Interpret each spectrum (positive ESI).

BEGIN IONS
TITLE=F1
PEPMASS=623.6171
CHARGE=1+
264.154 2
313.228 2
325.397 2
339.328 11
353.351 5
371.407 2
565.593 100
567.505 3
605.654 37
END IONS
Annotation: Likely inorganic or metal-containing ion. A better scan would help confirm this. Confidence 0.78. tR 60.0 min.

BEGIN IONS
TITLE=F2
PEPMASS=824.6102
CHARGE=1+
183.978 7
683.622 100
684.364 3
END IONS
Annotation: The ion is C47H87NO8P+. Likely class: Glycerophospholipids. A better scan would help confirm this. Confidence 0.92. tR 60.1 min.

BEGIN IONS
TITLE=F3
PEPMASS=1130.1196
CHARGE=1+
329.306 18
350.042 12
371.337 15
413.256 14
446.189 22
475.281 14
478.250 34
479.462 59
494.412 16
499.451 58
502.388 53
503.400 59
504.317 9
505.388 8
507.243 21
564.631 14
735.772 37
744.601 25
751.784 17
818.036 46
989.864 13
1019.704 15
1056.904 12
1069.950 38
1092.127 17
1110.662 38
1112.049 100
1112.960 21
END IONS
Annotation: Ion formula probably C72H145N4O4+. This ion alone may not settle the call. tR 60.1 min.

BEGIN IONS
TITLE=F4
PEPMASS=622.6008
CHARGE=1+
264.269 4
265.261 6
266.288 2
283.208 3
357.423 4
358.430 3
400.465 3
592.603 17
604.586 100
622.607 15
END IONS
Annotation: Likely inorganic or metal-containing ion. Confidence 0.80. tR 60.4 min.

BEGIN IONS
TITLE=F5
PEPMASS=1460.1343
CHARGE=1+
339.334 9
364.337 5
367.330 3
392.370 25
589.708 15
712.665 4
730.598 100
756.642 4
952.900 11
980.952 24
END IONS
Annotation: Ion formula probably C82H161N2O14P2+. This ion alone may not settle the call. Much of the strong signal is not assigned to this ion. tR 59.9 min.

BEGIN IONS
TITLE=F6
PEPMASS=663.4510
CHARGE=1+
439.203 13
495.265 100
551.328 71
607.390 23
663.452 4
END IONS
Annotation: [M+H]+ of C42H63O4P, probably Tris(2,4-di-tert-butylphenyl)phosphate, CC(C)(C)c1ccc(OP(=O)(Oc2ccc(C(C)(C)C)cc2C(C)(C)C)Oc2ccc(C(C)(C)C)cc2C(C)(C)C)c(C(C)(C)C)c1. Likely class: Organic phosphoric acids and derivatives. Confidence 0.80. tR 59.8 min.
Candidates for C42H63O4P [M+H]+, with the chance of each: Tris(2,4-di-tert-butylphenyl)phosphate, CC(C)(C)c1ccc(OP(=O)(Oc2ccc(C(C)(C)C)cc2C(C)(C)C)Oc2ccc(C(C)(C)C)cc2C(C)(C)C)c(C(C)(C)C)c1 (80%) | tris(3,5-ditert-butylphenyl) phosphate, CC(C)(C)c1cc(OP(=O)(Oc2cc(C(C)(C)C)cc(C(C)(C)C)c2)Oc2cc(C(C)(C)C)cc(C(C)(C)C)c2)cc(C(C)(C)C)c1 (4%) | none of these (16%)
Peaks: 663.452 C42H64O4P+ precursor | 607.390 C38H56O4P+ | 551.328 C34H48O4P+ | 495.265 C30H40O4P+ | 439.203 C26H32O4P+

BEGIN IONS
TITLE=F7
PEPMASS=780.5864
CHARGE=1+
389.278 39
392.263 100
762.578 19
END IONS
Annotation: The ion is C45H83NO7P+. A better scan would help confirm this. tR 59.7 min.

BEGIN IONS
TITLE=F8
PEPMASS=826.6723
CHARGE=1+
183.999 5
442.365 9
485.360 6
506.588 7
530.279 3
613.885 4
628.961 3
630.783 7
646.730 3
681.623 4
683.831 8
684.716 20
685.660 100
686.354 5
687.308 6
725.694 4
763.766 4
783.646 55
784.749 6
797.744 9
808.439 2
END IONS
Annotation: Ion formula probably C48H92NO9+. This ion alone may not settle the call. Confidence 0.80. tR 60.1 min.
Peaks: 442.365 C29H48NO2+

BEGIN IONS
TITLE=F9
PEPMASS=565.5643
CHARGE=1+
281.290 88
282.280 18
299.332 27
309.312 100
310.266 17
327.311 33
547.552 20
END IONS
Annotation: The ion is C36H73N2O2+. A better scan would help confirm this. tR 60.0 min.

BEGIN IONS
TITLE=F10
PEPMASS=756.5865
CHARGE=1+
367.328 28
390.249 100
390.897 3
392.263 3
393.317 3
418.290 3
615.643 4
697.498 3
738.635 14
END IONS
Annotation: Ion formula probably C43H83NO7P+. A better scan would help confirm this. tR 59.9 min.

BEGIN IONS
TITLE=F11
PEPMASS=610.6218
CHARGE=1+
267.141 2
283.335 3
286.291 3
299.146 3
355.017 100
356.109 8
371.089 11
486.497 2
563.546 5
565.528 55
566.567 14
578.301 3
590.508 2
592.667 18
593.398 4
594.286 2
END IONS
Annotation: Likely siloxane background ion. A better scan would help confirm this. Confidence 0.93. tR 60.0 min.

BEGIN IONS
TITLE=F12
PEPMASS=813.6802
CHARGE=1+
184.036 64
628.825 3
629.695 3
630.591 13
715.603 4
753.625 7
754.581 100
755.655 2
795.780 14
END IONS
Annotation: Ion formula probably C47H94N2O6P+. A better scan would help confirm this. Much of the strong signal is not assigned to this ion. tR 59.9 min.

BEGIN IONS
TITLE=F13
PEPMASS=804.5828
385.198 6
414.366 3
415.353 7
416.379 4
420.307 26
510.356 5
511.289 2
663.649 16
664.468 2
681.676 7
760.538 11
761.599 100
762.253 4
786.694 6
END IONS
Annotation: Ion formula probably C47H83NO7P+. A better scan would help confirm this. Much of the strong signal is not assigned to this ion. tR 59.7 min.

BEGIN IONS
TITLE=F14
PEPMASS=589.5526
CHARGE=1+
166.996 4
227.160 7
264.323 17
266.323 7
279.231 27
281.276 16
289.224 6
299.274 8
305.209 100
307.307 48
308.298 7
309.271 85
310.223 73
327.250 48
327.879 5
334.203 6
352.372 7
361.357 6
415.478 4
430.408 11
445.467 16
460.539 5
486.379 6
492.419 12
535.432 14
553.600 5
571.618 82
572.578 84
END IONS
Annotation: Ion formula probably C39H73O3+. A better scan would help confirm this. tR 59.9 min.

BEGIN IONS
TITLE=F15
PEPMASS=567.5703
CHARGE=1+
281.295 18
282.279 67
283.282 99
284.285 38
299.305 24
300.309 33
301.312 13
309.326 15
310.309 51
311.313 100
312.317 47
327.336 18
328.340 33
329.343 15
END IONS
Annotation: The ion is C36H73N2O2+. The selected precursor is its M+2 isotope peak. tR 60.1 min.

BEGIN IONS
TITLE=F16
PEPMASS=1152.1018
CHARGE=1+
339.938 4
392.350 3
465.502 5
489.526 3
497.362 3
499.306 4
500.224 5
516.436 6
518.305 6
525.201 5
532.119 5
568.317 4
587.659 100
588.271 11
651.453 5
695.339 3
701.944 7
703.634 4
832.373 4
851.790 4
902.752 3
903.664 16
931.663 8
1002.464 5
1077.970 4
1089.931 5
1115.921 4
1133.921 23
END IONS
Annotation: Ion formula probably C72H144N4NaO4+. This ion alone may not settle the call. Much of the strong signal is not assigned to this ion. tR 60.2 min.

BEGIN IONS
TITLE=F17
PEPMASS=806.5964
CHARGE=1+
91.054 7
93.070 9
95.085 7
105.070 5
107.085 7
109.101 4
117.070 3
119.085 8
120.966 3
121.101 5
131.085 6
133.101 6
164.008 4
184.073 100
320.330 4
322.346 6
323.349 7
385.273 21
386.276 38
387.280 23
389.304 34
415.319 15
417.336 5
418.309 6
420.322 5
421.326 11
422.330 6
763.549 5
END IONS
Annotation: Ion formula probably C47H85NO7P+. Confidence 0.80. tR 59.9 min.
Peaks: 420.322 C22H47NO4P+ | 417.336 C27H45O3+ | 415.319 C27H43O3+ | 389.304 C25H41O3+ | 385.273 C25H37O3+ | 322.346 C22H44N+ | 184.073 C5H15NO4P+ | 133.101 C10H13+ | 131.085 C10H11+ | 121.101 C9H13+ | 119.085 C9H11+ | 107.085 C8H11+ | 105.070 C8H9+ | 95.085 C7H11+ | 93.070 C7H9+ | 91.054 C7H7+

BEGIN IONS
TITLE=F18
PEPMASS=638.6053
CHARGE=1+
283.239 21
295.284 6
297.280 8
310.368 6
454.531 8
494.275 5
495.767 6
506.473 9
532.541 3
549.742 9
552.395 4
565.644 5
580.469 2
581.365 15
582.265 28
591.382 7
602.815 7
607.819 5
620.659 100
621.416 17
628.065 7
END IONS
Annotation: Ion formula probably C40H80NO4+. Much of the strong signal is not assigned to this ion. tR 60.4 min.

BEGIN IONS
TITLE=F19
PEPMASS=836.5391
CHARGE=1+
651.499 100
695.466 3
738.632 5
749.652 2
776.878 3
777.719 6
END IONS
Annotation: A weak lead: PS 40:6, C46H78NO10P, [M+H]+. A better scan would help confirm this. Confidence 0.65. tR 59.8 min.

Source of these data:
Sample origin: Mus musculus
Acquired on: LTQ Orbitrap Velos
Study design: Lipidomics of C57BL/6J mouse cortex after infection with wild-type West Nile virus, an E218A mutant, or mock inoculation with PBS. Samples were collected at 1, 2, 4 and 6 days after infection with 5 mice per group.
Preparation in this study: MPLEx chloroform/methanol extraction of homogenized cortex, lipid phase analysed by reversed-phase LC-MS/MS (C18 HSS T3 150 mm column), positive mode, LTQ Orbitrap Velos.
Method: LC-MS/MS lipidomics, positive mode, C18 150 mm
Time: 1 days
Strain: C57BL/6J
Treatment: wild-type West Nile virus
Extract: MPLEx chloroform/methanol, lipid phase
Material: brain cortex
Data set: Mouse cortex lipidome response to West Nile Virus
Tags: omics, lipidomics, WNV
